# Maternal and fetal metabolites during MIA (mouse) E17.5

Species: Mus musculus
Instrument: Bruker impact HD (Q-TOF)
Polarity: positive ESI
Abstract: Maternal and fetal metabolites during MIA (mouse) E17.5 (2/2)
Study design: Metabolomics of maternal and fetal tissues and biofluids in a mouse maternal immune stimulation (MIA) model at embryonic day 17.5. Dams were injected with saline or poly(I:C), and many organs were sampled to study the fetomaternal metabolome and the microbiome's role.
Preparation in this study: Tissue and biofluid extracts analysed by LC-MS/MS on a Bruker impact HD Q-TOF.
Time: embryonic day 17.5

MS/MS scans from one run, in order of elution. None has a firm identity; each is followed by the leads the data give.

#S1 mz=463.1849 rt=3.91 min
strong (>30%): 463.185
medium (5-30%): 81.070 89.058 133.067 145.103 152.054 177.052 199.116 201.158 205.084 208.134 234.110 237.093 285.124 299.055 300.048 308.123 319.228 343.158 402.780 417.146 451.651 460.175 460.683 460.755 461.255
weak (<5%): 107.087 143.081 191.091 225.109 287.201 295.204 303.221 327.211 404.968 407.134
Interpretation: The ion is C24H28N2NaO6+. Another ion of the same compound would help confirm this.

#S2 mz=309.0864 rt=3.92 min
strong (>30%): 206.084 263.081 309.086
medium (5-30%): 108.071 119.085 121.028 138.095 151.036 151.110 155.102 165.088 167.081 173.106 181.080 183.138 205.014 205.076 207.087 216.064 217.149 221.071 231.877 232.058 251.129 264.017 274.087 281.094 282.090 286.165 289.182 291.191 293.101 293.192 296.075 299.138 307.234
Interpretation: Likely formula C17H12N2O4 ([M+H]+, ion C17H13N2O4+).

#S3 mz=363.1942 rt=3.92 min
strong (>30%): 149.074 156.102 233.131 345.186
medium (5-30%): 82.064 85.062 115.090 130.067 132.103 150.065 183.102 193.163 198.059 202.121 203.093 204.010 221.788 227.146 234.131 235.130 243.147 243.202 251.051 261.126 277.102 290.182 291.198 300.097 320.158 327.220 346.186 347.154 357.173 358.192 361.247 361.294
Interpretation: Tentative composition C16H31N2O5S+. (p = 0.57).
Peaks: 130.067: C6H12NS+ | 149.074: C5H13N2OS+ | 156.102: C8H14NO2+ | 202.121: C13H16NO+ | 227.146: C13H23OS+ | 233.131: C10H21N2O2S+ | 234.131: C14H20NS+ | 261.126: C11H21N2O3S+ | 291.198: C15H31O3S+ (CN2O2 lost)
Ranked candidates for C16H30N2O5S [M+H]+: CCC(C)C(=O)N(CCC(=O)NCCS)C(=O)C(O)C(C)(C)CO, p=0.20 | CC(C)CC(=O)N(CCC(=O)NCCS)C(=O)C(O)C(C)(C)CO, p=0.09 | something else, p=0.71

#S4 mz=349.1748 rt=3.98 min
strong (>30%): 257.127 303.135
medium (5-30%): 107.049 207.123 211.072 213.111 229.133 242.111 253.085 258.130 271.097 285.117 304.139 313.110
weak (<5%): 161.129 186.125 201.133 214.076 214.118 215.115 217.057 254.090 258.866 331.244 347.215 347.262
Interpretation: Tentative composition C18H25N2O5+. (p = 0.59).
Peaks: 107.049: C7H7O+ | 161.129: C7H17N2O2+ | 207.123: C9H19O5+ | 213.111: C11H17O4+ | 229.133: C14H17N2O+ | 253.085: C16H13O3+ (C2H12N2O2 lost) | 257.127: C15H17N2O2+ (C3H8O3 lost)

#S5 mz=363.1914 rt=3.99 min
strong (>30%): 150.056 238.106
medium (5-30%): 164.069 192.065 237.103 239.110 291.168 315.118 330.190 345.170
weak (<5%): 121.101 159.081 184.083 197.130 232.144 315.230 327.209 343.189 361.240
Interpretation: Tentative composition C19H27N2O5+. (p = 0.57).
Peaks: 121.101: C9H13+ | 159.081: C11H11O+ | 164.069: C9H10NO2+ | 192.065: C10H10NO3+ | 238.106: C12H16NO4+ | 291.168: C16H23N2O3+ (C3H4O2 lost)

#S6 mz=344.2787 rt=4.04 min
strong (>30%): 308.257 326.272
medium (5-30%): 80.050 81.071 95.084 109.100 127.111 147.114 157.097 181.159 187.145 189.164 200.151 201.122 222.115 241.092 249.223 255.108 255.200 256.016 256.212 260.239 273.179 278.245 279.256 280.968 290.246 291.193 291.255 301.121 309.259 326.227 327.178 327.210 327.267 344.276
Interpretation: The ion is C19H38NO4+.

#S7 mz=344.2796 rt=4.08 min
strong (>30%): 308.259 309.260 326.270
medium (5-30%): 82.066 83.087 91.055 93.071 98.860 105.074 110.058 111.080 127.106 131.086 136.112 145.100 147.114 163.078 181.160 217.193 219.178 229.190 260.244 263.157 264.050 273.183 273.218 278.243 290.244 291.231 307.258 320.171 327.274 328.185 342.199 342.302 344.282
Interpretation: The ion is C19H38NO4+. This scan alone may not settle the call.

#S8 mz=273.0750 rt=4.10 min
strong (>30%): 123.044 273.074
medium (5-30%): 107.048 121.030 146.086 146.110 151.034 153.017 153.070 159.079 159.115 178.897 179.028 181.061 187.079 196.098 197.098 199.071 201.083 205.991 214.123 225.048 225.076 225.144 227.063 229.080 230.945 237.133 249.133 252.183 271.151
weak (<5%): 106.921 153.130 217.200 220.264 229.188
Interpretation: Tentative composition C15H13O5+.

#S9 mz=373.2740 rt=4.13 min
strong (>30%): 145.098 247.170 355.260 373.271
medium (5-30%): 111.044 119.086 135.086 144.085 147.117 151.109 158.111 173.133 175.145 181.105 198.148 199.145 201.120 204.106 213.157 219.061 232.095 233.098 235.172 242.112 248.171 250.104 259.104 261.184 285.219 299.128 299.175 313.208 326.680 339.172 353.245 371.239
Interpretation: Tentative composition C24H37O3+. Much of the strong signal is not assigned to this ion.

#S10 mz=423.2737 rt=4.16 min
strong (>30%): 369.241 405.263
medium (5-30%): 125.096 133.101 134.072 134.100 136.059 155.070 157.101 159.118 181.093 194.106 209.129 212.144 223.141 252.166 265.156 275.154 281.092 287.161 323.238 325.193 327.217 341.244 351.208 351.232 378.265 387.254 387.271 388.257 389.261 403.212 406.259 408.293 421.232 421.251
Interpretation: The ion is C24H39O6+.

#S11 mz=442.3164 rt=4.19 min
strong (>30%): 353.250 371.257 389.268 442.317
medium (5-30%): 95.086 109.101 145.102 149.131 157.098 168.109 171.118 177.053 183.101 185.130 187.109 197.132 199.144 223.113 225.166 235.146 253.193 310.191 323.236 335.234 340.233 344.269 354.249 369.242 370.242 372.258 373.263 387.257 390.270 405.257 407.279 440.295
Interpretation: The ion is C24H44NO6+.

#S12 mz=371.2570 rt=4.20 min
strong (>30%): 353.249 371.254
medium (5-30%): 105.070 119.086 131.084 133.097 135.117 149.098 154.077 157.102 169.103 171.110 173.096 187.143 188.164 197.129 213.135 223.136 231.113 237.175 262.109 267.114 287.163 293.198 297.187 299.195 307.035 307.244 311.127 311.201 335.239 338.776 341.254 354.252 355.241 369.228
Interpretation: Tentative composition C24H35O3+.

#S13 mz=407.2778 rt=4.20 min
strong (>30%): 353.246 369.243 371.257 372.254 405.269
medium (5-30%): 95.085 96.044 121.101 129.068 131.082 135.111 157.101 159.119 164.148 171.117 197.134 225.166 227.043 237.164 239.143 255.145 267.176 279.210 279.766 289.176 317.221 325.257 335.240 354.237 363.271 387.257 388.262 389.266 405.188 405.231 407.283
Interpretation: The ion is C24H39O5+.

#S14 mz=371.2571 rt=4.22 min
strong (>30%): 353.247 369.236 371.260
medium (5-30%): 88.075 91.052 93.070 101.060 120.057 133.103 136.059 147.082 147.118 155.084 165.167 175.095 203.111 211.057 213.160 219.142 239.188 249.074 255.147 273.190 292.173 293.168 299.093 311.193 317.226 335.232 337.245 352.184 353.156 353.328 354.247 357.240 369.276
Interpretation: Neutral losses: 3 H2O to 317.226. Low-mass fragments fit 155.084 C12H11+, 93.070 C7H9+, 88.075 C4H10NO+. Formula: undetermined. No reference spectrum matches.

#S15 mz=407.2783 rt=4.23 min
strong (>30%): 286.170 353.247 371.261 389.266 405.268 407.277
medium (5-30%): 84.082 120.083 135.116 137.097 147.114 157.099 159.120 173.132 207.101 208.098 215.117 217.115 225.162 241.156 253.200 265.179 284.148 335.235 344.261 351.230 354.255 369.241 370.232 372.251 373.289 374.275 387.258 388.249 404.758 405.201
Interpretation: Neutral losses: H2O to 389.266, H2S to 373.289, 3 H2O to 353.247. Low-mass fragments fit 173.132 C13H17+, 135.116 C10H15+. Formula: undetermined. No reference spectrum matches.

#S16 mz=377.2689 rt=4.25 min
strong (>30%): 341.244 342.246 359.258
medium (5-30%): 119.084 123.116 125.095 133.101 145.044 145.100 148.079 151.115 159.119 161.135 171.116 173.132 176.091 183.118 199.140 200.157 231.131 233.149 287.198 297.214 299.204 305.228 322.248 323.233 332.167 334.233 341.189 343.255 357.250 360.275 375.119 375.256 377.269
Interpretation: The ion is C23H37O4+.
